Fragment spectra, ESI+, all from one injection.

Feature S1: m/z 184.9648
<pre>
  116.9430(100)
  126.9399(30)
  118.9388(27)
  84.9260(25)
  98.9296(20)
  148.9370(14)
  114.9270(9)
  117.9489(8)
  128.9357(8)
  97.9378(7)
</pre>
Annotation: Reads as inorganic or metal-containing ion. (p = 0.80). Observed at 12.3 min.

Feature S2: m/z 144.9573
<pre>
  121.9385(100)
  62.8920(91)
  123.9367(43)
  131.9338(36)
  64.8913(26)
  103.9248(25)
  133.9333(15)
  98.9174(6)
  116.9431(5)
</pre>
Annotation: Reads as inorganic or metal-containing ion. (p = 0.80). Observed at 12.0 min.

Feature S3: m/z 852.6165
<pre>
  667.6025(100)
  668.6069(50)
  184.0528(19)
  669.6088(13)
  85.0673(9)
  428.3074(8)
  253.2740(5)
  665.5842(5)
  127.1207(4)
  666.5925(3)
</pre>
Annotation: Ion formula probably C48H87NO9P+. (p = 0.52). Observed at 8.0 min.
Fragment ions: 665.5842 C38H82O6P+ | 667.6025 C45H79O3+

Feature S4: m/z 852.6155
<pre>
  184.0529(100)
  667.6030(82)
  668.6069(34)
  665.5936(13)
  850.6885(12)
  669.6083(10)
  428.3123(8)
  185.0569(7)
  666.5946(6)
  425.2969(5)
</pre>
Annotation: Ion formula probably C48H87NO9P+. (p = 0.52). Observed at 9.8 min.
Fragment ions: 428.3123 C20H47NO6P+ | 667.6030 C45H79O3+

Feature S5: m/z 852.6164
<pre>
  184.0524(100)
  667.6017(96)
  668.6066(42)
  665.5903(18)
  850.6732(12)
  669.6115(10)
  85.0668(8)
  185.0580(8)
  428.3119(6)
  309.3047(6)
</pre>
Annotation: Ion formula probably C48H87NO9P+. (p = 0.52). Observed at 9.8 min.
Fragment ions: 667.6017 C45H79O3+

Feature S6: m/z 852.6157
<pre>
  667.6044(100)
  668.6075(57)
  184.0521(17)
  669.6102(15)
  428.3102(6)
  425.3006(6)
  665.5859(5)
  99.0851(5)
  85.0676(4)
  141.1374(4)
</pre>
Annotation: Ion formula probably C48H87NO9P+. (p = 0.52). Observed at 8.0 min.
Fragment ions: 667.6044 C45H79O3+

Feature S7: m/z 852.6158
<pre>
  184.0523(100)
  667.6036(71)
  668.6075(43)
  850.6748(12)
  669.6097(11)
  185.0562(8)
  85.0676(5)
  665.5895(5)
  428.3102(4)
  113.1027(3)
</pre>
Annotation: Ion formula probably C48H87NO9P+. (p = 0.52). Observed at 9.2 min.
Fragment ions: 667.6036 C45H79O3+

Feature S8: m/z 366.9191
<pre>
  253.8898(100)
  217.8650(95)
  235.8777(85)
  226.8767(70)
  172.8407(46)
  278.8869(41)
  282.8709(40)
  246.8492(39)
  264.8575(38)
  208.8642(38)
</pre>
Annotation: Reads as inorganic or metal-containing ion. (p = 0.80). Observed at 12.5 min.

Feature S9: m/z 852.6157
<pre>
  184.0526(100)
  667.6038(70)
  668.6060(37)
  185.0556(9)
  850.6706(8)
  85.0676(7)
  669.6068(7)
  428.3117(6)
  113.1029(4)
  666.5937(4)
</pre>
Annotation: Ion formula probably C48H87NO9P+. (p = 0.52). Observed at 9.3 min.
Fragment ions: 667.6038 C45H79O3+

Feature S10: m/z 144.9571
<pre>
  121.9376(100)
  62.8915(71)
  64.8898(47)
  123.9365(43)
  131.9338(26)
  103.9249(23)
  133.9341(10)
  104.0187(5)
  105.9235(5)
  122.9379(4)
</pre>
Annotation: Reads as inorganic or metal-containing ion. (p = 0.80). Observed at 12.2 min.

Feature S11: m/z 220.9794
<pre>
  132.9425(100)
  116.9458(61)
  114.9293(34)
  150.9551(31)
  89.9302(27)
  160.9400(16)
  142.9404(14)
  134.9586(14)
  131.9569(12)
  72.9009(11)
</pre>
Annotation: Reads as inorganic or metal-containing ion. (p = 0.80). Observed at 12.5 min.

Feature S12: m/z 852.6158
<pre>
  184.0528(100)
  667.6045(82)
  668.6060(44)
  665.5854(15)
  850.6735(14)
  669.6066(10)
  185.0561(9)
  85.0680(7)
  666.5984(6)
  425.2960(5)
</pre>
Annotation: Ion formula probably C48H87NO9P+. (p = 0.52). Observed at 9.8 min.
Fragment ions: 667.6045 C45H79O3+

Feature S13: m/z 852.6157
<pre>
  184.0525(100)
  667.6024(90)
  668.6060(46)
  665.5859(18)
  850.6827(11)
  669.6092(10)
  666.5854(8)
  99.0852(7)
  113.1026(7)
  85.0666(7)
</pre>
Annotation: Ion formula probably C48H87NO9P+. (p = 0.52). Observed at 9.9 min.
Fragment ions: 667.6024 C45H79O3+

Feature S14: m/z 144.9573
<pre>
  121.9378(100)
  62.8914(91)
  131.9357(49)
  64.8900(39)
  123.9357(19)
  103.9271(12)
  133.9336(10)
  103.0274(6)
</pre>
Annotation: Reads as inorganic or metal-containing ion. (p = 0.80). Observed at 12.0 min.

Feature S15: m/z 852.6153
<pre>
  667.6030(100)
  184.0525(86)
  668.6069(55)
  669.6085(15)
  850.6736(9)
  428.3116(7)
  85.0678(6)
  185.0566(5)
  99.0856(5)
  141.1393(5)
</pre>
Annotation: Ion formula probably C48H87NO9P+. (p = 0.52). Observed at 8.5 min.
Fragment ions: 667.6030 C45H79O3+

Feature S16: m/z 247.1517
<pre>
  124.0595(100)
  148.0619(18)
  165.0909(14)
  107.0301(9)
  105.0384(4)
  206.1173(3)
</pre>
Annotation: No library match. No formula scored well. Observed at 9.3 min.

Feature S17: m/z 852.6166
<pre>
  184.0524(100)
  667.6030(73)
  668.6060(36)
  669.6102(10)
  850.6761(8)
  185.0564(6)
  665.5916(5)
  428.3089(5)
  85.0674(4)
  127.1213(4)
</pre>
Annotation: Ion formula probably C48H87NO9P+. (p = 0.52). Observed at 9.2 min.
Fragment ions: 667.6030 C45H79O3+

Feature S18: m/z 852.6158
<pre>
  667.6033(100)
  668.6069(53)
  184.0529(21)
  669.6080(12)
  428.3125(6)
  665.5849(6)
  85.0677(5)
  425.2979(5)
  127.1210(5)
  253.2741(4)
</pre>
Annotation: Ion formula probably C48H87NO9P+. (p = 0.52). Observed at 8.0 min.
Fragment ions: 428.3125 C20H47NO6P+ | 667.6033 C45H79O3+

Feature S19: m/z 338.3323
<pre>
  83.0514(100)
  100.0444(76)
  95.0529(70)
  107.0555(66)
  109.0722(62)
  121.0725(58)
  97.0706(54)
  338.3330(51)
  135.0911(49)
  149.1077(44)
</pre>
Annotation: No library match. No formula scored well. Observed at 8.8 min.

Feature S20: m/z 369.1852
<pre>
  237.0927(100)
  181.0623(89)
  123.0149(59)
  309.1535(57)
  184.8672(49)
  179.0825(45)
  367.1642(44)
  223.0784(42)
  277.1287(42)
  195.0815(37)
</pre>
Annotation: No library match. No formula scored well. Observed at 10.1 min.

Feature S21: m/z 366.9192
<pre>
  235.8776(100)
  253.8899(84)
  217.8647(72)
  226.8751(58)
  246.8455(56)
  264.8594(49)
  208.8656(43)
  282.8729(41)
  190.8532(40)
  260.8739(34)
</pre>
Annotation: Reads as inorganic or metal-containing ion. (p = 0.80). Observed at 12.5 min.

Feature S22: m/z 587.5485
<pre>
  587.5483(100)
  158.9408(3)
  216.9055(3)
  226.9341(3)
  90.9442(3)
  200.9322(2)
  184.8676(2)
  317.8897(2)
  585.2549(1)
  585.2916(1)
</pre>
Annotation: Reads as inorganic or metal-containing ion. (p = 0.65). Observed at 12.2 min.

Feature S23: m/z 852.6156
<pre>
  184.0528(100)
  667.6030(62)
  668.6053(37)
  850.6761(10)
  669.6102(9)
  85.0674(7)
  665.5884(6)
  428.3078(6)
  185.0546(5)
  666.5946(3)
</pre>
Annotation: Ion formula probably C48H87NO9P+. (p = 0.52). Observed at 9.2 min.
Fragment ions: 665.5884 C45H77O3+ | 667.6030 C45H79O3+

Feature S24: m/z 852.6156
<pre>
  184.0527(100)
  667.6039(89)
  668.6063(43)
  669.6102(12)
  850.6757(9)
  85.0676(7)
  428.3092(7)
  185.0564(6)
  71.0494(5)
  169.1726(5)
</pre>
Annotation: Ion formula probably C48H87NO9P+. (p = 0.52). Observed at 8.7 min.
Fragment ions: 71.0494 C4H7O+ | 667.6039 C45H79O3+

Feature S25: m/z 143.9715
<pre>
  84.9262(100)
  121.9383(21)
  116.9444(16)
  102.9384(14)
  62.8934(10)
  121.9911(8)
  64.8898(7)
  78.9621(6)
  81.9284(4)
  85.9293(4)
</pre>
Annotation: Reads as inorganic or metal-containing ion. (p = 0.80). Observed at 12.3 min.

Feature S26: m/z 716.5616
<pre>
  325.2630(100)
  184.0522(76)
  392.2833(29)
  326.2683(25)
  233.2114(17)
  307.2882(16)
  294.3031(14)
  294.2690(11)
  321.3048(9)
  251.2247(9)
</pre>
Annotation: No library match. No formula scored well. Observed at 8.5 min.

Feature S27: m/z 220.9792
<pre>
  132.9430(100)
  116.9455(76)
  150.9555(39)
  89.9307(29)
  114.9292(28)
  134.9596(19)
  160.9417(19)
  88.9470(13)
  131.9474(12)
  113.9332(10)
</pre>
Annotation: Reads as inorganic or metal-containing ion. (p = 0.80). Observed at 12.5 min.

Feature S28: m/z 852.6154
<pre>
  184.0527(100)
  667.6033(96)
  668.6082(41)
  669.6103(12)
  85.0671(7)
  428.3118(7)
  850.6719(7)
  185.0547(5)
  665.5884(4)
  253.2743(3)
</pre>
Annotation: Ion formula probably C48H87NO9P+. (p = 0.52). Observed at 8.6 min.
Fragment ions: 667.6033 C45H79O3+

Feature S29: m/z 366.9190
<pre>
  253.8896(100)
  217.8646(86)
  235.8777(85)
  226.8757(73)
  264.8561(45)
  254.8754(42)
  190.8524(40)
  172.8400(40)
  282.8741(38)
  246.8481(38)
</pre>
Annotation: Reads as inorganic or metal-containing ion. (p = 0.80). Observed at 12.4 min.

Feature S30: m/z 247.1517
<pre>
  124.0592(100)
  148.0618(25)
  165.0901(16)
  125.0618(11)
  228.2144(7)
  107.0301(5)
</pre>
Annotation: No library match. No formula scored well. Observed at 10.1 min.

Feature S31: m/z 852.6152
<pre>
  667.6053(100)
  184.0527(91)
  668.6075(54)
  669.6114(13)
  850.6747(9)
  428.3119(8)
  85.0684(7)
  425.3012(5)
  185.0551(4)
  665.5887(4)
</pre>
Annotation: Ion formula probably C48H87NO9P+. Observed at 8.6 min.

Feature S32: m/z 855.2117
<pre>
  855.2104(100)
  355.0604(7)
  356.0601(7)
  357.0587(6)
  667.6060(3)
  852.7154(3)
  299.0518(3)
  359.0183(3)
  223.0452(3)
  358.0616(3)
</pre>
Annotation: Ion formula probably C42H40NaO18+. A better scan would help confirm this. (p = 0.74). Observed at 10.2 min.
Fragment ions: 223.0452 C7H11O8+ | 299.0518 C14H12NaO6+ | 357.0587 C16H14NaO8+ | 855.2104 C42H40NaO18+ precursor

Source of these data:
Mass spectrometer: maXis
Run type: standard
Study: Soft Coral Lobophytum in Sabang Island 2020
